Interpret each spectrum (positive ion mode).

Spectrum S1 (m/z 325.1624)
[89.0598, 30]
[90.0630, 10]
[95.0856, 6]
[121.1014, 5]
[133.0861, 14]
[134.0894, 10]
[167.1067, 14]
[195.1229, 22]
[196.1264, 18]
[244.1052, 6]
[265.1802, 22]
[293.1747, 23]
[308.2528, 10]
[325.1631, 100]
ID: C15H26NaO6+; most likely C15H26O6 as [M+Na]+. No structure assigned. This ion alone may not settle the call. (p = 0.86). Retention time: 9.6 min.

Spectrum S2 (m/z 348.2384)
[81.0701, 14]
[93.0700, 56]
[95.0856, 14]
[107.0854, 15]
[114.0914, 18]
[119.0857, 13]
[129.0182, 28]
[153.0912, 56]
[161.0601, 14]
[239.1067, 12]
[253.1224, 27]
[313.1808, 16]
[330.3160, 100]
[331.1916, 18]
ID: Best ion formula, uncertain: C17H34NO6+. (p = 0.59). Retention time: 9.7 min.

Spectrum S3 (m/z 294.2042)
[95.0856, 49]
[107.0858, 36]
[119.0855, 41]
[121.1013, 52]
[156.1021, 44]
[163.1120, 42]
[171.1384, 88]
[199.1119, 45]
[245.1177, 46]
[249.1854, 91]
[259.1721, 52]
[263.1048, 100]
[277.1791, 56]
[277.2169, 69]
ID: Composition C15H29NNaO3+; not identified further. This ion alone may not settle the call. (p = 0.98). Retention time: 9.7 min.

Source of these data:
Source given for the study: environmental samples
MS platform: Q Exactive
Setting: coral reef
Material: reef water dissolved organic matter
Title: Moorea2021 Diel PearlJam Recharge
